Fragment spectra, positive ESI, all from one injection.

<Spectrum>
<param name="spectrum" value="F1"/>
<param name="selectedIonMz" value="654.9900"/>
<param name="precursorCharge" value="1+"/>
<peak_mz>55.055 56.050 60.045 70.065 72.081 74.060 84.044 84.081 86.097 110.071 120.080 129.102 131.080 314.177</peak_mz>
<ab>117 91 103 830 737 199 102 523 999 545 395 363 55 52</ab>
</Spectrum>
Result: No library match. No formula scored well. By mass alone: 129.102 C6H13N2O+, 120.080 C8H10N+, 110.071 C5H8N3+, 86.097 C5H12N+, 84.081 C5H10N+, 84.044 C4H6NO+, 74.060 C3H8NO+, 72.081 C4H10N+, 70.065 C4H8N+, 60.045 C2H6NO+, 56.050 C3H6N+, 55.055 C4H7+. Possible markers: 120.080 (phenylalanine immonium), 110.071 (histidine immonium), 86.097 (leucine or isoleucine immonium). Retention time: 4.5 min.

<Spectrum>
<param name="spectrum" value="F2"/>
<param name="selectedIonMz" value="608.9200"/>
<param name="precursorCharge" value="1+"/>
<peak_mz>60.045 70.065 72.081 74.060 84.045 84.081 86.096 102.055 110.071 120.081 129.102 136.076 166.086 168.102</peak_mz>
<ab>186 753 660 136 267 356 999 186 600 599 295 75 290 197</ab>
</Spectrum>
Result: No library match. No formula scored well. By mass alone: 168.102 C9H14NO2+, 136.076 C8H10NO+, 129.102 C6H13N2O+, 120.081 C8H10N+, 110.071 C5H8N3+, 102.055 C4H8NO2+, 86.096 C5H12N+, 84.081 C5H10N+, 84.045 C4H6NO+, 74.060 C3H8NO+, 72.081 C4H10N+, 70.065 C4H8N+, 60.045 C2H6NO+. Possible markers: 120.081 (phenylalanine immonium), 110.071 (histidine immonium), 86.096 (leucine or isoleucine immonium). Retention time: 4.5 min.

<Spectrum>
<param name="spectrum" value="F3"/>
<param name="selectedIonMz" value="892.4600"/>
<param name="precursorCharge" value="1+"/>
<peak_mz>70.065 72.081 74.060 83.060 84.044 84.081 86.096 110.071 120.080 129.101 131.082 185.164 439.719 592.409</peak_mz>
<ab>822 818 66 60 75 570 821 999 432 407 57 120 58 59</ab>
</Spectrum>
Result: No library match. No formula scored well. By mass alone: 131.082 C5H11N2O2+, 120.080 C8H10N+, 110.071 C5H8N3+, 86.096 C5H12N+, 84.081 C5H10N+, 84.044 C4H6NO+, 83.060 C4H7N2+, 74.060 C3H8NO+, 72.081 C4H10N+, 70.065 C4H8N+. Possible markers: 120.080 (phenylalanine immonium), 110.071 (histidine immonium), 86.096 (leucine or isoleucine immonium). Retention time: 4.5 min.

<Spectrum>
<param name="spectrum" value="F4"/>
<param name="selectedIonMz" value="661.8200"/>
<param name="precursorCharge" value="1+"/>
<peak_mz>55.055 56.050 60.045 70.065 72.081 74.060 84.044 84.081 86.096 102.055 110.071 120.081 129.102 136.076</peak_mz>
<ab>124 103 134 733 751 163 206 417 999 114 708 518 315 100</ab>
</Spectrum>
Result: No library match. No formula scored well. By mass alone: 136.076 C8H10NO+, 129.102 C6H13N2O+, 120.081 C8H10N+, 110.071 C5H8N3+, 102.055 C4H8NO2+, 86.096 C5H12N+, 84.081 C5H10N+, 84.044 C4H6NO+, 74.060 C3H8NO+, 72.081 C4H10N+, 70.065 C4H8N+, 60.045 C2H6NO+, 56.050 C3H6N+, 55.055 C4H7+. Possible markers: 120.081 (phenylalanine immonium), 110.071 (histidine immonium), 86.096 (leucine or isoleucine immonium). Retention time: 4.5 min.

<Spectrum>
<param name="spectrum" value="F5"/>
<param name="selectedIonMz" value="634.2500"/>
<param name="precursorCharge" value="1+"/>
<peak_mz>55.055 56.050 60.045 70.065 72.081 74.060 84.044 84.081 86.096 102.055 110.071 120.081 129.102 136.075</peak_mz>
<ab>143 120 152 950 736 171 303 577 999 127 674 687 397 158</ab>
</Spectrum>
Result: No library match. No formula scored well. By mass alone: 136.075 C8H10NO+, 129.102 C6H13N2O+, 120.081 C8H10N+, 110.071 C5H8N3+, 102.055 C4H8NO2+, 86.096 C5H12N+, 84.081 C5H10N+, 84.044 C4H6NO+, 74.060 C3H8NO+, 72.081 C4H10N+, 70.065 C4H8N+, 60.045 C2H6NO+, 56.050 C3H6N+, 55.055 C4H7+. Possible markers: 136.075 (tyrosine immonium), 120.081 (phenylalanine immonium), 110.071 (histidine immonium). Retention time: 4.5 min.

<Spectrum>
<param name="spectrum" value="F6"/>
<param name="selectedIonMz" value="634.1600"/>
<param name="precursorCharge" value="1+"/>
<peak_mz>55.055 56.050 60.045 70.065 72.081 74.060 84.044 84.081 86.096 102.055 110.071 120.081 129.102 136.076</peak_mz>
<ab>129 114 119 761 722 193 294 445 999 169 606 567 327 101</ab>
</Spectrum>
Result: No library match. No formula scored well. By mass alone: 136.076 C8H10NO+, 129.102 C6H13N2O+, 120.081 C8H10N+, 110.071 C5H8N3+, 102.055 C4H8NO2+, 86.096 C5H12N+, 84.081 C5H10N+, 84.044 C4H6NO+, 74.060 C3H8NO+, 72.081 C4H10N+, 70.065 C4H8N+, 60.045 C2H6NO+, 56.050 C3H6N+, 55.055 C4H7+. Possible markers: 120.081 (phenylalanine immonium), 110.071 (histidine immonium), 86.096 (leucine or isoleucine immonium). Retention time: 4.5 min.

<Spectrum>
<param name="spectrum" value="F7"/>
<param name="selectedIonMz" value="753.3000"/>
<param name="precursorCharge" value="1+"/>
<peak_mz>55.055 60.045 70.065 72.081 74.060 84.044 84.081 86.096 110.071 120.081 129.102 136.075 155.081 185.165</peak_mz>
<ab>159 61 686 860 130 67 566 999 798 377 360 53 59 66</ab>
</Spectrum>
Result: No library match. No formula scored well. By mass alone: 129.102 C6H13N2O+, 120.081 C8H10N+, 110.071 C5H8N3+, 86.096 C5H12N+, 84.081 C5H10N+, 84.044 C4H6NO+, 74.060 C3H8NO+, 72.081 C4H10N+, 70.065 C4H8N+, 60.045 C2H6NO+, 55.055 C4H7+. Possible markers: 120.081 (phenylalanine immonium), 110.071 (histidine immonium), 86.096 (leucine or isoleucine immonium). Retention time: 4.5 min.

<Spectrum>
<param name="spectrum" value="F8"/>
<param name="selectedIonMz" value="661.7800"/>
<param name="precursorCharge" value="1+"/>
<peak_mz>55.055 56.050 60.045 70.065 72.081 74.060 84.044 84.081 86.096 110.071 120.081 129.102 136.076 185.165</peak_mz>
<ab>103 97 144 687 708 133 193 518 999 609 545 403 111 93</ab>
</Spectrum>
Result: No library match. No formula scored well. By mass alone: 136.076 C8H10NO+, 129.102 C6H13N2O+, 120.081 C8H10N+, 110.071 C5H8N3+, 86.096 C5H12N+, 84.081 C5H10N+, 84.044 C4H6NO+, 74.060 C3H8NO+, 72.081 C4H10N+, 70.065 C4H8N+, 60.045 C2H6NO+, 56.050 C3H6N+, 55.055 C4H7+. Possible markers: 120.081 (phenylalanine immonium), 110.071 (histidine immonium), 86.096 (leucine or isoleucine immonium). Retention time: 4.5 min.

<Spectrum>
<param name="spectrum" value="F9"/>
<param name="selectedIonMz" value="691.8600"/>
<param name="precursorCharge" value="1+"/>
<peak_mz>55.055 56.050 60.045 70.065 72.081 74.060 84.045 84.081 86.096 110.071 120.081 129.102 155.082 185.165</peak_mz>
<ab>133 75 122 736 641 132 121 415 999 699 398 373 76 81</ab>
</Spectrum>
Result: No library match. No formula scored well. By mass alone: 155.082 C7H11N2O2+, 129.102 C6H13N2O+, 120.081 C8H10N+, 110.071 C5H8N3+, 86.096 C5H12N+, 84.081 C5H10N+, 84.045 C4H6NO+, 74.060 C3H8NO+, 72.081 C4H10N+, 70.065 C4H8N+, 60.045 C2H6NO+, 55.055 C4H7+. Possible markers: 120.081 (phenylalanine immonium), 110.071 (histidine immonium), 86.096 (leucine or isoleucine immonium). Retention time: 4.5 min.

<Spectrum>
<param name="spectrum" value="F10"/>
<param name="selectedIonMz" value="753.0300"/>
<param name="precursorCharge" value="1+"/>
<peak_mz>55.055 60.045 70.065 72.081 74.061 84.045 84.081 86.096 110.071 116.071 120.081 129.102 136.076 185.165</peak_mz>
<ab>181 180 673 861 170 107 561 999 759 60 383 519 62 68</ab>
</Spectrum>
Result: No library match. No formula scored well. By mass alone: 129.102 C6H13N2O+, 120.081 C8H10N+, 116.071 C5H10NO2+, 110.071 C5H8N3+, 86.096 C5H12N+, 84.081 C5H10N+, 84.045 C4H6NO+, 74.061 C3H8NO+, 72.081 C4H10N+, 70.065 C4H8N+, 60.045 C2H6NO+. Possible markers: 120.081 (phenylalanine immonium), 110.071 (histidine immonium), 86.096 (leucine or isoleucine immonium). Retention time: 4.5 min.

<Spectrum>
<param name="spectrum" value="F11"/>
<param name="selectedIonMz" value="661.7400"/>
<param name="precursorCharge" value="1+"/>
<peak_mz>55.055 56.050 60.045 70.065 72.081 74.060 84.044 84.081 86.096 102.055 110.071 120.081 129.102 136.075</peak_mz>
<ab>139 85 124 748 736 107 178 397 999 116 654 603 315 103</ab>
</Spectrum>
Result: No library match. No formula scored well. By mass alone: 136.075 C8H10NO+, 129.102 C6H13N2O+, 120.081 C8H10N+, 110.071 C5H8N3+, 102.055 C4H8NO2+, 86.096 C5H12N+, 84.081 C5H10N+, 84.044 C4H6NO+, 74.060 C3H8NO+, 72.081 C4H10N+, 70.065 C4H8N+, 60.045 C2H6NO+, 56.050 C3H6N+, 55.055 C4H7+. Possible markers: 120.081 (phenylalanine immonium), 110.071 (histidine immonium), 86.096 (leucine or isoleucine immonium). Retention time: 4.5 min.

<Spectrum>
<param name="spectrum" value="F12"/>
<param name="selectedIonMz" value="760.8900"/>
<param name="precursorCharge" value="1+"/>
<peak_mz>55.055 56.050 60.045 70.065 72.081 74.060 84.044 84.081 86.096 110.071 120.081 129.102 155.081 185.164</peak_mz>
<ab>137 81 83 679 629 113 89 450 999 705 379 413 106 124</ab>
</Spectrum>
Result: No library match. No formula scored well. By mass alone: 129.102 C6H13N2O+, 120.081 C8H10N+, 110.071 C5H8N3+, 86.096 C5H12N+, 84.081 C5H10N+, 84.044 C4H6NO+, 74.060 C3H8NO+, 72.081 C4H10N+, 70.065 C4H8N+, 60.045 C2H6NO+, 56.050 C3H6N+, 55.055 C4H7+. Possible markers: 120.081 (phenylalanine immonium), 110.071 (histidine immonium), 86.096 (leucine or isoleucine immonium). Retention time: 4.5 min.

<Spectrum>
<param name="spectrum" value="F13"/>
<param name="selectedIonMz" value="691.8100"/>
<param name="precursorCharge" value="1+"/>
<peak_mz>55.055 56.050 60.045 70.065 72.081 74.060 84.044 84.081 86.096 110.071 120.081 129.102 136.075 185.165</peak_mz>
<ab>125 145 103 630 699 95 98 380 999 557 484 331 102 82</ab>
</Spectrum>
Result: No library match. No formula scored well. By mass alone: 136.075 C8H10NO+, 129.102 C6H13N2O+, 120.081 C8H10N+, 110.071 C5H8N3+, 86.096 C5H12N+, 84.081 C5H10N+, 84.044 C4H6NO+, 74.060 C3H8NO+, 72.081 C4H10N+, 70.065 C4H8N+, 60.045 C2H6NO+, 56.050 C3H6N+, 55.055 C4H7+. Possible markers: 120.081 (phenylalanine immonium), 110.071 (histidine immonium), 86.096 (leucine or isoleucine immonium). Retention time: 4.6 min.

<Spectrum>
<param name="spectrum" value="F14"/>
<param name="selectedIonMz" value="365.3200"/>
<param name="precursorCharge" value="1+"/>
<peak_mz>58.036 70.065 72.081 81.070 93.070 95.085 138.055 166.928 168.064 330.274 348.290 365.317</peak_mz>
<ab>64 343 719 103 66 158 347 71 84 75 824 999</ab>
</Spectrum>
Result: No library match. No formula scored well. By mass alone: 138.055 C7H8NO2+, 95.085 C7H11+, 93.070 C7H9+, 81.070 C6H9+, 72.081 C4H10N+, 70.065 C4H8N+. Possible markers: 70.065 (proline immonium). Retention time: 4.7 min.

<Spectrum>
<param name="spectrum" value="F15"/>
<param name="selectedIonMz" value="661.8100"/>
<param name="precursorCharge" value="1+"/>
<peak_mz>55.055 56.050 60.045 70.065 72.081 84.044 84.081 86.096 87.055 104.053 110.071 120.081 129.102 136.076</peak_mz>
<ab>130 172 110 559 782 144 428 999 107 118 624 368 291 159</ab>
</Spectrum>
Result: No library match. No formula scored well. By mass alone: 136.076 C8H10NO+, 129.102 C6H13N2O+, 120.081 C8H10N+, 110.071 C5H8N3+, 87.055 C3H7N2O+, 86.096 C5H12N+, 84.081 C5H10N+, 84.044 C4H6NO+, 72.081 C4H10N+, 70.065 C4H8N+, 60.045 C2H6NO+, 56.050 C3H6N+, 55.055 C4H7+. Possible markers: 136.076 (tyrosine immonium), 120.081 (phenylalanine immonium), 110.071 (histidine immonium). Retention time: 4.7 min.

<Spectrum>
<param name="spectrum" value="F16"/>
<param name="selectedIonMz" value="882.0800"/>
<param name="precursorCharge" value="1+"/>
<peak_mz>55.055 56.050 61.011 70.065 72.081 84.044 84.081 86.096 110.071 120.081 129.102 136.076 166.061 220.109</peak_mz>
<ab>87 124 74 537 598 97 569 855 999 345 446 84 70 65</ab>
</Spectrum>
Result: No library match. No formula scored well. By mass alone: 136.076 C8H10NO+, 129.102 C6H13N2O+, 120.081 C8H10N+, 110.071 C5H8N3+, 86.096 C5H12N+, 84.081 C5H10N+, 84.044 C4H6NO+, 72.081 C4H10N+, 70.065 C4H8N+, 56.050 C3H6N+, 55.055 C4H7+. Possible markers: 120.081 (phenylalanine immonium), 110.071 (histidine immonium), 86.096 (leucine or isoleucine immonium). Retention time: 4.7 min.

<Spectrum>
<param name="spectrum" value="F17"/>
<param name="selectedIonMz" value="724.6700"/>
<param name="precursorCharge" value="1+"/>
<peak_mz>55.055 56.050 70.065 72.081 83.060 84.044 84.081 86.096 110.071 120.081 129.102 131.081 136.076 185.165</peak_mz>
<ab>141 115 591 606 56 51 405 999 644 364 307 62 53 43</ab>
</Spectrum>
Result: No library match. Tentative formulas, best first: C47H86N3O2+ (95% of fragment height). By mass alone: 136.076 C8H10NO+, 131.081 C5H11N2O2+, 129.102 C6H13N2O+, 120.081 C8H10N+, 110.071 C5H8N3+, 86.096 C5H12N+, 84.081 C5H10N+, 84.044 C4H6NO+, 83.060 C4H7N2+, 72.081 C4H10N+, 70.065 C4H8N+, 56.050 C3H6N+, 55.055 C4H7+. Possible markers: 120.081 (phenylalanine immonium), 110.071 (histidine immonium), 86.096 (leucine or isoleucine immonium). Retention time: 4.8 min.

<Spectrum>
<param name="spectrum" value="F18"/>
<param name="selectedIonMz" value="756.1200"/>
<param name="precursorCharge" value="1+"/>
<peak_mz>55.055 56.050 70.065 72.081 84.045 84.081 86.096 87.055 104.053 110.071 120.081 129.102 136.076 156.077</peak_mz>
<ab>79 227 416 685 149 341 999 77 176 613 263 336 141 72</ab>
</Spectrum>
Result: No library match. No formula scored well. By mass alone: 156.077 C6H10N3O2+, 136.076 C8H10NO+, 129.102 C6H13N2O+, 120.081 C8H10N+, 110.071 C5H8N3+, 87.055 C3H7N2O+, 86.096 C5H12N+, 84.081 C5H10N+, 84.045 C4H6NO+, 72.081 C4H10N+, 70.065 C4H8N+, 56.050 C3H6N+, 55.055 C4H7+. Possible markers: 120.081 (phenylalanine immonium), 110.071 (histidine immonium), 86.096 (leucine or isoleucine immonium). Retention time: 4.8 min.

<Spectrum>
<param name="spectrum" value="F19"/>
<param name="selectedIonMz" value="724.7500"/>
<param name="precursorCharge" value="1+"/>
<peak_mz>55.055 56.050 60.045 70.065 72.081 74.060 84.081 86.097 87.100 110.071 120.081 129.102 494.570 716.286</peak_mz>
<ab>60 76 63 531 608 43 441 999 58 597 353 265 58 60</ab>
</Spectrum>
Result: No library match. No formula scored well. By mass alone: 129.102 C6H13N2O+, 120.081 C8H10N+, 110.071 C5H8N3+, 86.097 C5H12N+, 84.081 C5H10N+, 72.081 C4H10N+, 70.065 C4H8N+, 60.045 C2H6NO+, 56.050 C3H6N+. Possible markers: 120.081 (phenylalanine immonium), 110.071 (histidine immonium), 86.097 (leucine or isoleucine immonium). Retention time: 4.9 min.

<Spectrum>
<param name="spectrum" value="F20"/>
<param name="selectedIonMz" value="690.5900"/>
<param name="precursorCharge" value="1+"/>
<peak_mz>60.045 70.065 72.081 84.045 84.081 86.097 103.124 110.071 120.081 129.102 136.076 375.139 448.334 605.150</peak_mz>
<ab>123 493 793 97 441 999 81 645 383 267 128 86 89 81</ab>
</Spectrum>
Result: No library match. No formula scored well. By mass alone: 136.076 C8H10NO+, 129.102 C6H13N2O+, 120.081 C8H10N+, 110.071 C5H8N3+, 86.097 C5H12N+, 84.081 C5H10N+, 84.045 C4H6NO+, 72.081 C4H10N+, 70.065 C4H8N+, 60.045 C2H6NO+. Possible markers: 120.081 (phenylalanine immonium), 110.071 (histidine immonium), 86.097 (leucine or isoleucine immonium). Retention time: 5.0 min.

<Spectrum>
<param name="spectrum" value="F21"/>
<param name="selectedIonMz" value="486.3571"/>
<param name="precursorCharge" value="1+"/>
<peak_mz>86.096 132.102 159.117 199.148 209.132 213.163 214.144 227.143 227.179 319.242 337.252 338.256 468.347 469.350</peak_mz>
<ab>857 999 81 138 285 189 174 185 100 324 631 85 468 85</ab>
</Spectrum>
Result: Likely Leucocholic acid, CC(C)CC(NC(=O)CCC(C)C1CCC2C3C(O)CC4CC(O)CCC4(C)C3CC(O)C12C)C(=O)O or a close isomer (C30H51NO6, [M+H-2H2O]+). Estimated probability 0.86. Retention time: 5.2 min.
Peak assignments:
- 468.347 = C30H46NO3+ loss of H2O
- 337.252 = C24H33O+ loss of C6H15NO3
- 227.179 = C17H23+
- 227.143 = C16H19O+
- 214.144 = C11H20NO3+
- 213.163 = C16H21+
- 209.132 = C16H17+
- 199.148 = C15H19+
- 159.117 = C12H15+
- 132.102 = C6H14NO2+
- 86.096 = C5H12N+
Candidates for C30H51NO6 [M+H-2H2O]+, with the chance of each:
- Leucocholic acid, CC(C)CC(NC(=O)CCC(C)C1CCC2C3C(O)CC4CC(O)CCC4(C)C3CC(O)C12C)C(=O)O: 0.47
- Ile-CA, CCC(C)C(NC(=O)CCC(C)C1CCC2C3C(O)CC4CC(O)CCC4(C)C3CC(O)C12C)C(=O)O: 0.21
- none of these: 0.32

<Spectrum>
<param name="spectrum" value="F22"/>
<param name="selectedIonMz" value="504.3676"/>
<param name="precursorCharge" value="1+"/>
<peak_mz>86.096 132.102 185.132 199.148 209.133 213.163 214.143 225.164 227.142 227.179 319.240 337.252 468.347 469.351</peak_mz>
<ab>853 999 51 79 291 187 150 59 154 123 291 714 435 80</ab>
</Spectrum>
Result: Likely Leucocholic acid, CC(C)CC(NC(=O)CCC(C)C1CCC2C3C(O)CC4CC(O)CCC4(C)C3CC(O)C12C)C(=O)O or a close isomer (C30H51NO6, [M+H-H2O]+). Likely class: Steroids and steroid derivatives. Estimated probability 0.74. Retention time: 5.2 min.
Peak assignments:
- 468.347 = C30H46NO3+ loss of 2 H2O
- 227.179 = C17H23+
- 227.142 = C16H19O+
- 225.164 = C17H21+
- 214.143 = C11H20NO3+
- 213.163 = C16H21+
- 209.133 = C16H17+
- 199.148 = C15H19+
- 185.132 = C14H17+
- 132.102 = C6H14NO2+
- 86.096 = C5H12N+

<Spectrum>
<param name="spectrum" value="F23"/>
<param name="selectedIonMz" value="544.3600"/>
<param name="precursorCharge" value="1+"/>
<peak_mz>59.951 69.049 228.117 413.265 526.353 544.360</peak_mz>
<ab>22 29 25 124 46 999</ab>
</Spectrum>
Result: Likely Ile-CA, CCC(C)C(NC(=O)CCC(C)C1CCC2C3C(O)CC4CC(O)CCC4(C)C3CC(O)C12C)C(=O)O or a close isomer (C30H51NO6, [M+Na]+). Estimated probability 0.80. Retention time: 5.2 min.
Peak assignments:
- 544.360 = precursor
- 413.265 = C24H38NaO4+ loss of C6H13NO2
Candidates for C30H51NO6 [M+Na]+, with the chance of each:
- Ile-CA, CCC(C)C(NC(=O)CCC(C)C1CCC2C3C(O)CC4CC(O)CCC4(C)C3CC(O)C12C)C(=O)O: 0.24
- Leucocholic acid, CC(C)CC(NC(=O)CCC(C)C1CCC2C3C(O)CC4CC(O)CCC4(C)C3CC(O)C12C)C(=O)O: 0.16
- CC(CCC(=O)NCCCCCC(=O)O)C1CCC2C3C(O)CC4CC(O)CCC4(C)C3CC(O)C12C: 0.09
- CCC(C)C(NC(=O)CCC(C)C1CCC2C3CC(O)C4CC(O)CCC4(C)C3CC(O)C12C)C(=O)O: 0.05
- none of these: 0.46

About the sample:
Sample origin: Rattus
Instrument: Q Exactive
Preparation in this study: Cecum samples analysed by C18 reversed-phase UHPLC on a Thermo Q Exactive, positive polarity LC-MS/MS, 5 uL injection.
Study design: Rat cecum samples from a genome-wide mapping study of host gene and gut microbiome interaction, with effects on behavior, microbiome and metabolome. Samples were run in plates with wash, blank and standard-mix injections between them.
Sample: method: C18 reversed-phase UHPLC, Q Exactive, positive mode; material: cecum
Data set: SEED - Rat Cecum
Repository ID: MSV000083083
